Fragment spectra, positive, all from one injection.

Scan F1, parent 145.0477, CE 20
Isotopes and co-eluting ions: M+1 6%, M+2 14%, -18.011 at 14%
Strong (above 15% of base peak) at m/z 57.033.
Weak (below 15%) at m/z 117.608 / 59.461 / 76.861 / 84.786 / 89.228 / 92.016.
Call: Ion formula C6H9O4+; adduct and structure open. A better scan would help confirm this. Estimated probability 0.95. RT 264 s.
Fragment ions: 57.033 C3H5O+ (C3H4O3 lost)

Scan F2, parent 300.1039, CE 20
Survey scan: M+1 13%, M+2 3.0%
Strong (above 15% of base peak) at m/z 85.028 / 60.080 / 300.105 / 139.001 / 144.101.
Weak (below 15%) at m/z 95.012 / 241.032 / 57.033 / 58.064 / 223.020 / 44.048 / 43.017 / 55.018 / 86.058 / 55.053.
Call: C13H18NO7+; most likely C13H17NO7 as [M+H]+. No structure assigned. Estimated probability 0.89. RT 264 s.
Chance of each structure for C13H17NO7 [M+H]+: C[N+](C)(C)CC(CC(=O)[O-])OC(=O)c1ccc(C(=O)O)o1 (in silico) 0.18; none of these 0.82
Fragment ions: 300.105 C13H18NO7+ precursor; 241.032 C10H9O7+ (C3H9N lost); 223.020 C10H7O6+ (C3H11NO lost); 144.101 C7H14NO2+; 95.012 C5H3O2+; 86.058 C4H8NO+; 85.028 C4H5O2+; 60.080 C3H10N+; 58.064 C3H8N+; 57.033 C3H5O+; 55.053 C4H7+; 55.018 C3H3O+; 44.048 C2H6N+; 43.017 C2H3O+

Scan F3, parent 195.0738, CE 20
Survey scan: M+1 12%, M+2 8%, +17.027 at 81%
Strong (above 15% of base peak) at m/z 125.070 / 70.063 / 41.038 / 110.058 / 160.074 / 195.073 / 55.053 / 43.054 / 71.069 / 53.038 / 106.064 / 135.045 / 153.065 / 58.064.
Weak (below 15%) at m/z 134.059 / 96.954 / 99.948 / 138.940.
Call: Losses from the precursor: C2H2O to 153.065. Small ions: 70.063 C4H8N+, 58.064 C3H8N+, 55.053 C4H7+, 43.054 C3H7+, 41.038 C3H5+. Often a marker: 70.063 (proline immonium); isomers are possible. Candidate ion formulas, none certain: C9H11N2O3+ (score 0.35, explains 72%). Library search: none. RT 265 s.

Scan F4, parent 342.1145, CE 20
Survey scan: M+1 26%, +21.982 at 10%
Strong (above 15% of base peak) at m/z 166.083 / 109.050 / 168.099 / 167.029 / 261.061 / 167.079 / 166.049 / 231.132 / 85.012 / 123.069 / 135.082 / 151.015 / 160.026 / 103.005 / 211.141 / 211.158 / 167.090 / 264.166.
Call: Losses from the precursor: C6H8O6 to 166.083. No formula scored well. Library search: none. RT 266 s.

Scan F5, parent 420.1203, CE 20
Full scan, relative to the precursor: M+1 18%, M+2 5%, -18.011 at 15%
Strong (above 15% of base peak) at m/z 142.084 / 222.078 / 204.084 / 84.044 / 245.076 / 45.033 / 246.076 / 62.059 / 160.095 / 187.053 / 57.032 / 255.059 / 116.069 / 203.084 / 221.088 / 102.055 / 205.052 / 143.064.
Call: Small ions: 116.069 C5H10NO2+, 102.055 C4H8NO2+, 62.059 C2H8NO+, 57.032 C3H5O+, 45.033 C2H5O+. Candidate ion formulas, none certain: C19H22N3O6S+ (score 0.31, explains 100%). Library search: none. RT 266 s.

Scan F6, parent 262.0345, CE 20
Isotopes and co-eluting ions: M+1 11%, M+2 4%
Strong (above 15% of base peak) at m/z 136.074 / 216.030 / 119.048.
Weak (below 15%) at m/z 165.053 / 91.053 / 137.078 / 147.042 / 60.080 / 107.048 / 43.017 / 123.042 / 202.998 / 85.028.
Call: Likely tyrosine O-sulfate, NC(Cc1ccc(OS(=O)(=O)O)cc1)C(=O)O (C9H11NO6S, [M+H]+). Class: Carboxylic acids and derivatives. Estimated probability 0.75. RT 266 s.
Chance of each structure for C9H11NO6S [M+H]+: tyrosine O-sulfate, NC(Cc1ccc(OS(=O)(=O)O)cc1)C(=O)O 0.75; none of these 0.25
Fragment ions: 216.030 C8H10NO4S+ (CH2O2 lost); 202.998 C7H7O5S+ (C2H5NO lost); 165.053 C9H9O3+ (H3NO3S lost); 136.074 C8H10NO+ tyrosine immonium; 123.042 C7H7O2+; 119.048 C8H7O+; 107.048 C7H7O+ hydroxybenzyl; 91.053 C7H7+ benzyl/tropylium; 85.028 C4H5O2+; 43.017 C2H3O+

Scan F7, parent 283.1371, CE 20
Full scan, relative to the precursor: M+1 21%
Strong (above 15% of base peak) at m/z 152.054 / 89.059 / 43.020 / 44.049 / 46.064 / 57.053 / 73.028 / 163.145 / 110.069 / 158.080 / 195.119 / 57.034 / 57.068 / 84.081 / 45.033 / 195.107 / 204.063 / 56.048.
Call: Small ions: 89.059 C4H9O2+, 84.081 C5H10N+, 73.028 C3H5O2+, 57.068 C4H9+, 57.034 C3H5O+, 56.048 C3H6N+, 46.064 C2H8N+, 45.033 C2H5O+, 44.049 C2H6N+. Often a marker: 89.059 (polyethylene glycol unit), 84.081 (lysine or pipecolate immonium); isomers are possible. No formula scored well. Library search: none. RT 267 s.

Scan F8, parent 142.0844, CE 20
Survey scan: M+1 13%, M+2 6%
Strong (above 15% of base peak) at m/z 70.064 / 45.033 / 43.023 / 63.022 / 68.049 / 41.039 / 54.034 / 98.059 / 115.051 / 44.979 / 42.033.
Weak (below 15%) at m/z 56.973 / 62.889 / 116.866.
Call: Tentative composition C7H12NO2+. Possibly formed in the source. Estimated probability 0.60. RT 267 s.
Fragment ions: 98.059 C5H8NO+ (C2H4O lost); 70.064 C4H8N+ (C3H4O2 lost); 68.049 C4H6N+ (C3H6O2 lost); 63.022 C5H3+ (C2H9NO2 lost); 54.034 C3H4N+ (C4H8O2 lost); 45.033 C2H5O+ (C5H7NO lost); 42.033 C2H4N+; 41.039 C3H5+

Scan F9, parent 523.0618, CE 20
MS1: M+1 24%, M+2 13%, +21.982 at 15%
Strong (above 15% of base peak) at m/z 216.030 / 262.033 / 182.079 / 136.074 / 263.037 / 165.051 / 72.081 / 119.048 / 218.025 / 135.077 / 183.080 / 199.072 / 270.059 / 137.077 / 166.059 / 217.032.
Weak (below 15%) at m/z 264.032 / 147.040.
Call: Ion formula C18H23N2O12S2+; adduct and structure open. A better scan would help confirm this. Estimated probability 0.97. RT 268 s.
Fragment ions: 218.025 C11H8NO2S+; 182.079 C9H12NO3+; 147.040 C4H7N2O4+; 136.074 C8H10NO+; 135.077 C4H11N2O3+; 119.048 C8H7O+; 72.081 C4H10N+

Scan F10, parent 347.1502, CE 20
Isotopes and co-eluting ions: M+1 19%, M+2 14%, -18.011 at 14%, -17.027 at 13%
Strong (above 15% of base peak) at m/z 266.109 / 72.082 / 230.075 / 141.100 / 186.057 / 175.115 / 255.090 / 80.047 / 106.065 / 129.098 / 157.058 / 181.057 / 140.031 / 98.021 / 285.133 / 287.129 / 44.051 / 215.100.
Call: Losses from the precursor: C2H4O2 to 287.129. Small ions: 72.082 C4H10N+, 44.051 C2H6N+. No formula scored well. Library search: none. RT 268 s.

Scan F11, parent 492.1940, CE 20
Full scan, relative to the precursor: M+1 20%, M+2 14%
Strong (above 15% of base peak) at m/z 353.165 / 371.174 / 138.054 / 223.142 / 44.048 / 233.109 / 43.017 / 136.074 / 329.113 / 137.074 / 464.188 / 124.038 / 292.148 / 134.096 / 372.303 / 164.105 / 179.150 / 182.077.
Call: Small ions: 44.048 C2H6N+, 43.017 C2H3O+. No formula scored well. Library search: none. RT 268 s.

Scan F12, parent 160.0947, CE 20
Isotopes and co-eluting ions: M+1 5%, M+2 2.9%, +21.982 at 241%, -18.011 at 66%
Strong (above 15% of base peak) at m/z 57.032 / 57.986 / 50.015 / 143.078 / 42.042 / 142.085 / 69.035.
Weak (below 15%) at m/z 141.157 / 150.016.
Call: Tentative composition C7H14NO3+. Another ion of the same compound would help confirm this. Much of the strong signal is not assigned to this ion. RT 269 s.

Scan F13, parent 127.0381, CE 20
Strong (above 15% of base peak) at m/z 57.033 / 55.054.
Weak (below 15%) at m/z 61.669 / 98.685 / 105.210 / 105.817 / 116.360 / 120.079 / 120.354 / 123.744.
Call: Ion formula C6H7O3+; adduct and structure open. Estimated probability 0.98. RT 270 s.
Fragment ions: 57.033 C3H5O+ (C3H2O2 lost); 55.054 C4H7+ (C2O3 lost)

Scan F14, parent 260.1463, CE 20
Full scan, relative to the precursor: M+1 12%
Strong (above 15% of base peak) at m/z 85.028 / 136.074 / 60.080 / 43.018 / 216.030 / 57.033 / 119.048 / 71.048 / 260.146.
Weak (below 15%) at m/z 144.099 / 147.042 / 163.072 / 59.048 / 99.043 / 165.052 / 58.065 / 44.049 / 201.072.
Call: Tentatively the lipid CAR 5:1;O (C12H21NO5, [M+H]+). Estimated probability 0.68. RT 270 s.
Fragment ions: 260.146 C12H22NO5+ precursor; 147.042 C9H7O2+; 136.074 C8H10NO+; 119.048 C8H7O+; 99.043 C5H7O2+; 85.028 C4H5O2+; 71.048 C4H7O+; 60.080 C3H10N+; 59.048 C3H7O+; 58.065 C3H8N+; 57.033 C3H5O+; 44.049 C2H6N+; 43.018 C2H3O+

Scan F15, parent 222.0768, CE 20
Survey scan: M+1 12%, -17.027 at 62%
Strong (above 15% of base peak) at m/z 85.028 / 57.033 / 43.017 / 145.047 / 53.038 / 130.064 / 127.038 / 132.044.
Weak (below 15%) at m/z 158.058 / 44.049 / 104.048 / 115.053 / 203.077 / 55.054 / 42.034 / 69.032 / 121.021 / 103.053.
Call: Tentative composition C8H16NO4S+. This spectrum alone may not be enough to confirm it. Estimated probability 0.59. RT 270 s.
Fragment ions: 127.038 C6H7O3+ (C2H9NOS lost); 103.053 C8H7+; 85.028 C4H5O2+; 69.032 C4H5O+; 57.033 C3H5O+; 55.054 C4H7+; 53.038 C4H5+; 43.017 C2H3O+

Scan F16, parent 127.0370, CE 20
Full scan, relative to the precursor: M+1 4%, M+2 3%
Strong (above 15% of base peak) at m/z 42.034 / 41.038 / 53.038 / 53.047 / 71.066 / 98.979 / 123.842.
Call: Tentative composition C6H7O3+. Another ion of the same compound would help confirm this. Much of the strong signal is not assigned to this ion. RT 270 s.

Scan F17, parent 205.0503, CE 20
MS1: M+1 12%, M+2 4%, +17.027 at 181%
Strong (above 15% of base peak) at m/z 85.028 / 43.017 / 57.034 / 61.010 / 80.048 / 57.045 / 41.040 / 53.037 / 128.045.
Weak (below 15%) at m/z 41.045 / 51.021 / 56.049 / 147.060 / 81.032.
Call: Small ions: 57.045 C2H5N2+, 57.034 C3H5O+, 56.049 C3H6N+, 43.017 C2H3O+, 41.040 C3H5+. No formula scored well. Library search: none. RT 271 s.

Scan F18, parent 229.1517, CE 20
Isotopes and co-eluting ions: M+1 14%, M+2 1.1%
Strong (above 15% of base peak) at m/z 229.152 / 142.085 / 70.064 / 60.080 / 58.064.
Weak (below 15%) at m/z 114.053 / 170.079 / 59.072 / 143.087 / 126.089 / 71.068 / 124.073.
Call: Tentative composition C11H21N2O3+. Estimated probability 0.65. RT 272 s.
Fragment ions: 229.152 C11H21N2O3+ precursor; 170.079 C8H12NO3+ (C3H9N lost); 142.085 C7H12NO2+ (C4H9NO lost); 126.089 C7H12NO+; 124.073 C7H10NO+; 114.053 C5H8NO2+; 70.064 C4H8N+; 60.080 C3H10N+; 58.064 C3H8N+

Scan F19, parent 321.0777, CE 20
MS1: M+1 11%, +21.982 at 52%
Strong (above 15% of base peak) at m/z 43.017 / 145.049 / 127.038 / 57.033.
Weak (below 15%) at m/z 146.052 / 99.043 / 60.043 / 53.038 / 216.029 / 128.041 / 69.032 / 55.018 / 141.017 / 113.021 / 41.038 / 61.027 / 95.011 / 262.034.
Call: C12H17O10+; most likely C12H16O10 as [M+H]+. No structure assigned. Estimated probability 0.80. RT 272 s.
Fragment ions: 145.049 C6H9O4+; 141.017 C6H5O4+; 127.038 C6H7O3+; 113.021 C5H5O3+; 99.043 C5H7O2+; 95.011 C5H3O2+; 69.032 C4H5O+; 61.027 C2H5O2+; 57.033 C3H5O+; 55.018 C3H3O+; 53.038 C4H5+; 43.017 C2H3O+; 41.038 C3H5+

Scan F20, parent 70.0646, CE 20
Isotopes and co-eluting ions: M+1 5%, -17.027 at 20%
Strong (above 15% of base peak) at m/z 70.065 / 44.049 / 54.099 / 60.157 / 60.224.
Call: Ion formula C4H8N+; adduct and structure open. Possibly formed in the source. Estimated probability 0.95. RT 272 s.
Fragment ions: 70.065 C4H8N+ precursor; 44.049 C2H6N+ (C2H2 lost)

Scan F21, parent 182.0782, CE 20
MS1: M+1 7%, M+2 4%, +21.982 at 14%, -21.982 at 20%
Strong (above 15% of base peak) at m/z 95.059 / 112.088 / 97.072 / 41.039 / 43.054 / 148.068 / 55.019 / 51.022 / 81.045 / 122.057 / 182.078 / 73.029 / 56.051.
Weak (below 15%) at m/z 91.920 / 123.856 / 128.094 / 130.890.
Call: Ion formula C9H12NO3+; adduct and structure open. A better scan would help confirm this. Estimated probability 0.94. RT 272 s.
Chance of each structure for C9H11NO3 [M+H]+: Tyrosine, NC(Cc1ccc(O)cc1)C(=O)O 0.21; none of these 0.79
Fragment ions: 73.029 C3H5O2+; 56.051 C3H6N+; 55.019 C3H3O+; 51.022 C4H3+; 43.054 C3H7+; 41.039 C3H5+

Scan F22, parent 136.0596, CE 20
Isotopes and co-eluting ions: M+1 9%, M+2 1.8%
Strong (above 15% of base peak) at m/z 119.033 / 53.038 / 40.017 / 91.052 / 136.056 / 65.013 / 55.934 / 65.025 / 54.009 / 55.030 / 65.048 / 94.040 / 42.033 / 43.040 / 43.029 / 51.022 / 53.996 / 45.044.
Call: Tentative composition C5H6N5+. Estimated probability 0.63. RT 272 s.
Fragment ions: 119.033 C5H3N4+ (NH3 lost); 94.040 C4H4N3+ (CH2N2 lost); 65.013 C3HN2+ (C2H5N3 lost); 55.030 C2H3N2+ (C3H3N3 lost); 42.033 C2H4N+ (C3H2N4 lost); 40.017 C2H2N+ (C3H4N4 lost)

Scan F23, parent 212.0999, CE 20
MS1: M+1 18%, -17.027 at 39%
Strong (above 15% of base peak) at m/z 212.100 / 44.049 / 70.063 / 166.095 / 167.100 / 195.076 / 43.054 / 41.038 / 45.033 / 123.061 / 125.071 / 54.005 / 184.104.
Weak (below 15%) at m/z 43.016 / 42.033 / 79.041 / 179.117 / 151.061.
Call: Ion formula C9H14N3O3+; adduct and structure open. A better scan would help confirm this. Estimated probability 0.90. RT 272 s.
Fragment ions: 212.100 C9H14N3O3+ precursor; 195.076 C9H11N2O3+ (NH3 lost); 166.095 C8H12N3O+ (CH2O2 lost); 125.071 C6H9N2O+ (C3H5NO2 lost); 70.063 C4H8N+; 45.033 C2H5O+; 44.049 C2H6N+; 43.054 C3H7+; 42.033 C2H4N+; 41.038 C3H5+

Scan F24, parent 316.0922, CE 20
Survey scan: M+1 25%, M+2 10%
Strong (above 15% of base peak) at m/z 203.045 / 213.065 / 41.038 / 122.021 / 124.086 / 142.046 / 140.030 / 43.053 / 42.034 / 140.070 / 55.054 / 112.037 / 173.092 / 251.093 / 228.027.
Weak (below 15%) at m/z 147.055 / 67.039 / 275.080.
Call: Small ions: 55.054 C4H7+, 43.053 C3H7+, 42.034 C2H4N+, 41.038 C3H5+. No formula scored well. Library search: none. RT 272 s.

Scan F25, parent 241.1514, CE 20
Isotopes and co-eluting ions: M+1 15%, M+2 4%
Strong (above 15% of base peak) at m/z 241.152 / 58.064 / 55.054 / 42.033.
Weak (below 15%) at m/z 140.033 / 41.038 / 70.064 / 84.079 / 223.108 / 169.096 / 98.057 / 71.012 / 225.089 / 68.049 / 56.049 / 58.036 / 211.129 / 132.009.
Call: Tentative composition C12H21N2O3+. A better scan would help confirm this. Estimated probability 0.79. RT 273 s.
Fragment ions: 241.152 C12H21N2O3+ precursor; 169.096 C8H13N2O2+ (C4H8O lost); 140.033 C6H6NO3+; 84.079 C5H10N+; 71.012 C3H3O2+; 70.064 C4H8N+; 68.049 C4H6N+; 58.064 C3H8N+; 56.049 C3H6N+; 55.054 C4H7+; 42.033 C2H4N+; 41.038 C3H5+

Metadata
Organism: Homo sapiens
Acquired on: Bruker TIMS tof MS
This injection: extract: FASP filtrate; material: urine; factor: Metabolite peak Area; chromatography: Reversed phase; Bruker Intensity Solo 1.8 C18-2 (2.1 × 100 mm 1.8 μm 90 Å)
Data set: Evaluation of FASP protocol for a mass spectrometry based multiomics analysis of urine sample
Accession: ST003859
